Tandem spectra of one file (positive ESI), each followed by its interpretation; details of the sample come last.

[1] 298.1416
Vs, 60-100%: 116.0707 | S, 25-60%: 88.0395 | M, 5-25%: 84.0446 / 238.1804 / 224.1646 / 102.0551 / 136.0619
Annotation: By mass alone: 136.0619 C5H6N5+, 116.0707 C5H10NO2+, 102.0551 C4H8NO2+, 88.0395 C3H6NO2+, 84.0446 C4H6NO+. tR 272 s.

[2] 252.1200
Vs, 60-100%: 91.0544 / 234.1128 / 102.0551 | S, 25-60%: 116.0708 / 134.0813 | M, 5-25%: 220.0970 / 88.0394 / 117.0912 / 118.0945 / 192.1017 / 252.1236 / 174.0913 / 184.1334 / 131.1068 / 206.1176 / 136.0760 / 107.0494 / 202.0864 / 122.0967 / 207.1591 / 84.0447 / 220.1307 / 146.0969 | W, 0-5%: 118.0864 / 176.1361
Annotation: By mass alone: 134.0813 C5H12NO3+, 131.1068 C7H15O2+, 122.0967 C8H12N+, 117.0912 C6H13O2+, 116.0708 C5H10NO2+, 102.0551 C4H8NO2+, 88.0394 C3H6NO2+, 84.0447 C4H6NO+. tR 275 s.

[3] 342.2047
Vs, 60-100%: 104.1071 [C5H14NO+] | S, 25-60%: 342.2037 [C14H33NO6P+ precursor] | M, 5-25%: 184.0737 [C5H15NO4P+ loss of C9H18O2] / 86.0966 [C5H12N+] / 99.0442 [C5H7O2+] / 325.1284 / 125.0001 [C2H6O4P+] / 307.1168 | W, 0-5%: 167.0342
Annotation: Likely formula C14H32NO6P ([M+H]+, ion C14H33NO6P+). Class: Glycerophospholipids. (p = 0.77). tR 280 s.
Chance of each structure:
  CCCCCCOCC(O)COP(=O)([O-])OCC[N+](C)(C)C as [M+H]+ (in silico) 14%
  CCCOCC(COP(=O)(O)OCC[N+](C)(C)C)OCCC as [M+H]+ 5%
  CCCCCCOC(CO)COP(=O)([O-])OCC[N+](C)(C)C as [M+H]+ (in silico) 3%
  not listed 78%

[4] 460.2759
Vs, 60-100%: 117.0547 [C5H9O3+] | S, 25-60%: 89.0598 [C4H9O2+ (*CCOCCO)] / 133.0860 [C6H13O3+ (*CCOCCOCCO)] | M, 5-25%: 161.0810 [C7H13O4+] / 177.1123 [C8H17O4+ (*CCOCCOCCOCCO)] / 443.2458
Annotation: Likely COC(=O)COCCOCCOCCOCCOCCOCCOCCOCCO (C19H38O11, [M+NH4]+). Class: Carboxylic acids and derivatives. (p = 0.74). tR 274 s.
Chance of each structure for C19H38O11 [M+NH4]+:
  COC(=O)COCCOCCOCCOCCOCCOCCOCCOCCO 74%
  O=C(O)CCOCCOCCOCCOCCOCCOCCOCCOCCO 5%
  not listed 21%

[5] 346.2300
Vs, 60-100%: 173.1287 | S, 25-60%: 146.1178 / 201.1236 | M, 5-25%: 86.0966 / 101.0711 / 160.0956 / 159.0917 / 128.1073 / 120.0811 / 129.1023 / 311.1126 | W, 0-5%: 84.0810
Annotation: By mass alone: 159.0917 C10H11N2+, 146.1178 C7H16NO2+, 129.1023 C6H13N2O+, 128.1073 C7H14NO+, 120.0811 C8H10N+, 101.0711 C4H9N2O+, 86.0966 C5H12N+. Often a marker: 86.0966 (leucine or isoleucine immonium); isomers are possible. tR 274 s.

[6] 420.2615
Vs, 60-100%: 388.2350 [C20H30N5O3+ loss of CH4O] / 99.0918 [C5H11N2+] / 86.0966 [C5H12N+] | S, 25-60%: 84.0810 [C5H10N+] | M, 5-25%: 220.1335 [C13H18NO2+] / 346.2126 [C19H28N3O3+ loss of C2H6N2O] / 84.0445 [C4H6NO+] / 116.0708 [C5H10NO2+] / 141.1132 [C6H13N4+] / 120.0809 [C8H10N+] / 129.1024 [C6H13N2O+] / 82.0655 [C5H8N+] / 127.0322 / 102.0551 [C4H8NO2+] / 110.0715 [C5H8N3+] / 367.1388 / 136.0760 [C8H10NO+] / 88.0395 [C3H6NO2+] / 95.0492 [C6H7O+] / 335.1129 / 109.0650 [C7H9O+] / 144.0658 [C6H10NO3+] / 385.1475 / 388.1476 / 402.1580 / 99.0442 [C5H7O2+] / 325.1279 / 307.1165 / 289.1074 / 98.0602 [C5H8NO+] / 339.1078 / 403.1478 | W, 0-5%: 85.0650 [C5H9O+] / 163.0756 [C10H11O2+] / 339.1450 / 97.0649 [C6H9O+]
Annotation: Tentative composition C21H34N5O4+. (p = 0.72). tR 273 s.

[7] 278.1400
Vs, 60-100%: 137.0599 [C8H9O2+ loss of C7H11NO2] | S, 25-60%: 169.0862 [C9H13O3+ loss of C6H7NO] | M, 5-25%: 201.1122 [C10H17O4+ loss of C5H3N] / 261.1154 / 109.0649 [C7H9O+ loss of C8H11NO3] / 136.0759 [C8H10NO+ loss of C7H10O3] / 162.0550 [C9H8NO2+ loss of C6H12O2] / 278.1410 [C15H20NO4+ precursor] / 179.0705 [C10H11O3+ loss of C5H9NO] / 159.0478 / 187.0967 [C9H15O4+ loss of C6H5N] / 229.1073 / 196.0970 [C10H14NO3+ loss of C5H6O] / 218.1179 [C13H16NO2+ loss of C2H4O2] / 211.0969 [C11H15O4+ loss of C4H5N] / 141.0911 [C8H13O2+ loss of C7H7NO2] / 193.0863 [C11H13O3+ loss of C4H7NO] / 159.0807 [C11H11O+ loss of C4H9NO3] / 151.0755 [C9H11O2+ loss of C6H9NO2] / 81.0701 [C6H9+ loss of C9H11NO4] / 104.0531 | W, 0-5%: 83.0492 [C5H7O+ loss of C10H13NO3] / 86.0966 [C5H12N+ loss of C10H8O4]
Annotation: Tentative composition C15H20NO4+. (p = 0.73). tR 279 s.

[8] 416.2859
Vs, 60-100%: 89.0599 [C4H9O2+] | S, 25-60%: 99.0805 [C6H11O+] / 399.2700 / 133.0860 [C6H13O3+] | M, 5-25%: 177.1124 [C8H17O4+] / 187.1330 [C10H19O3+] / 195.1231 [C8H19O5+] / 87.0442 [C4H7O2+] / 86.0966 / 81.0701 [C6H9+] / 99.0442 [C5H7O2+] / 107.0704 [C4H11O3+] / 116.0708 / 84.0810 / 110.0714 / 381.2589 / 381.1597 | W, 0-5%: 143.1078 [C8H15O2+] / 143.1191
Annotation: Tentative composition C18H42NO9+. (p = 0.54). tR 279 s.
Chance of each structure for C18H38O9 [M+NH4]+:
  OCCOCCOCCOCCCCOCCOCCOCCOCCO 13%
  OCCOCCOCCOCCCOCCCOCCOCCOCCO 5%
  not listed 82%

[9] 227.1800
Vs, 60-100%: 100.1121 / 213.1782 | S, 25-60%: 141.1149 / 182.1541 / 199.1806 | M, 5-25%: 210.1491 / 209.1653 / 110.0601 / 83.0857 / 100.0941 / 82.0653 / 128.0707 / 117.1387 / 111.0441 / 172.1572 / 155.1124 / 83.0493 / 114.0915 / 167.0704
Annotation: By mass alone: 83.0857 C6H11+. tR 279 s.

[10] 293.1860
Vs, 60-100%: 293.1857 [C16H25N2O3+ precursor] | M, 5-25%: 146.0966 [C10H12N+ loss of C6H13NO3] / 233.1654 [C14H21N2O+ loss of C2H4O2] / 206.1179 [C12H16NO2+ loss of C4H9NO] / 120.0809 [C8H10N+ loss of C8H15NO3] | W, 0-5%: 261.1231 / 174.0915 [C11H12NO+ loss of C5H13NO2] / 276.1227 / 130.0653 [C9H8N+ loss of C7H17NO3] / 129.0701 [C10H9+ loss of C6H16N2O3] / 233.1276 / 261.1591 [C15H21N2O2+ loss of CH4O] / 248.1282 [C14H18NO3+ loss of C2H7N] / 86.0965 [C5H12N+] / 138.0914 [C8H12NO+ loss of C8H13NO2] / 105.0701 [C8H9+ loss of C8H16N2O3] / 275.1349 / 119.0857 [C9H11+ loss of C7H14N2O3] / 234.1132 [C13H16NO3+ loss of C3H9N] / 124.0760 [C7H10NO+ loss of C9H15NO2] / 118.0651 [C8H8N+ loss of C8H17NO3] / 275.1740 / 201.1053 / 173.0956 [C12H13O+ loss of C4H12N2O2] / 215.1068 [C14H15O2+ loss of C2H10N2O] / 133.1015 [C10H13+ loss of C6H12N2O3] / 84.0808 [C5H10N+] / 216.1021 [C13H14NO2+ loss of C3H11NO] / 187.1109 / 230.1179 [C14H16NO2+ loss of C2H9NO] / 145.1012 [C11H13+ loss of C5H12N2O3] / 112.0757 [C6H10NO+ loss of C10H15NO2] / 131.0854 [C10H11+ loss of C6H14N2O3] / 159.1170 [C12H15+ loss of C4H10N2O3] / 109.0652 [C7H9O+ loss of C9H16N2O2] / 204.1388 [C13H18NO+ loss of C3H7NO2]
Annotation: Tentative composition C16H25N2O3+. (p = 0.72). tR 271 s.

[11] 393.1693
Vs, 60-100%: 263.1062 [C10H19N2O4S+ loss of C6H10O3] / 115.0391 [C5H7O3+] | S, 25-60%: 375.1582 [C16H27N2O6S+ loss of H2O] / 186.0764 [C8H12NO4+] | M, 5-25%: 154.0501 [C7H8NO3+] / 149.0745 [C5H13N2OS+] / 231.0799 [C9H15N2O3S+ loss of C7H14O4] / 86.0966 [C5H12N+] / 132.0479 [C5H10NOS+] / 87.0443 [C4H7O2+] / 144.0656 [C6H10NO3+] / 84.0810 [C5H10N+] | W, 0-5%: 192.0690 [C7H14NO3S+] / 129.1023 [C6H13N2O+] / 361.1388 / 99.0554 [C4H7N2O+] / 120.0809 [C8H10N+] / 114.0374 [C5H8NS+] / 142.0864 [C7H12NO2+] / 102.0373 [C4H8NS+]
Annotation: Tentatively COC(=O)CCC(=O)SCCNC(=O)CCNC(=O)C(O)C(C)(C)CO or a related isomer (C16H28N2O7S, [M+H]+). Class: Carboxylic acids and derivatives. (p = 0.51). tR 273 s.
Chance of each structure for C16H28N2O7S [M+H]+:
  COC(=O)CCC(=O)SCCNC(=O)CCNC(=O)C(O)C(C)(C)CO 16%
  not listed 84%

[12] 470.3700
Vs, 60-100%: 295.0938 | S, 25-60%: 453.3441 [C24H45N4O4+ loss of NH3] | M, 5-25%: 120.0445 [C7H6NO+] / 435.3334 [C24H43N4O3+ loss of H2O + NH3] / 176.0569 [C7H6N5O+] / 209.1651 [C12H21N2O+] / 210.1492 [C12H20NO2+] / 100.1122 [C6H14N+] / 313.1045
Annotation: The ion is C24H48N5O4+. Class: Lactams. (p = 0.94). tR 280 s.

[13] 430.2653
Vs, 60-100%: 99.0441 [C5H7O2+] | S, 25-60%: 87.0442 [C4H7O2+] / 89.0598 [C4H9O2+] / 131.0704 [C6H11O3+] | M, 5-25%: 133.0860 [C6H13O3+] / 117.0547 [C5H9O3+] / 175.0966 [C8H15O4+] / 161.0810 [C7H13O4+] / 413.2384 [C18H37O10+ loss of NH3] / 177.1123 [C8H17O4+]
Annotation: Tentatively COC(=O)CCOCCOCCOCCOCCOCCOCCOCCO or a related isomer (C18H36O10, [M+NH4]+). (p = 0.51). tR 280 s.
Chance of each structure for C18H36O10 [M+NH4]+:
  COC(=O)CCOCCOCCOCCOCCOCCOCCOCCO 27%
  not listed 73%

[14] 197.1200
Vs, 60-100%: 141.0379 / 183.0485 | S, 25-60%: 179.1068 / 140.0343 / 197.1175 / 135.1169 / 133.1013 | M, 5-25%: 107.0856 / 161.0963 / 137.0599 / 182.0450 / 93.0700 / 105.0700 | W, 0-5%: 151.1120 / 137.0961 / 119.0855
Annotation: Likely formula C11H16O3 ([M+H]+, ion C11H17O3+). tR 274 s.

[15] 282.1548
Vs, 60-100%: 99.0442 [C5H7O2+ loss of C6H17NO5] / 117.0547 [C5H9O3+ loss of C6H15NO4] | M, 5-25%: 87.0442 [C4H7O2+ loss of C7H17NO5] / 264.1233 / 146.9935 [C4H3O6+ loss of C7H21NO] / 131.0705 [C6H11O3+ loss of C5H13NO4] | W, 0-5%: 250.1090 / 265.1277 [C11H21O7+ loss of NH3]
Annotation: Likely formula C11H20O7 ([M+NH4]+, ion C11H24NO7+). (p = 0.78). tR 277 s.

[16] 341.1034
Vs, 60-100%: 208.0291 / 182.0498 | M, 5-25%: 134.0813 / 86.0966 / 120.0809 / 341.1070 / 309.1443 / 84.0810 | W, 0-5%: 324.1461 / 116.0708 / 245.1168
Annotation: By mass alone: 134.0813 C5H12NO3+, 120.0809 C8H10N+, 86.0966 C5H12N+, 84.0810 C5H10N+. tR 272 s.

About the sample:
Source given for the study: environmental samples
Instrument: Q Exactive
Setting: coral reef, Moorea
Material: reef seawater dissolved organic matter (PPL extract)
Extract: solid-phase extraction (PPL)
Data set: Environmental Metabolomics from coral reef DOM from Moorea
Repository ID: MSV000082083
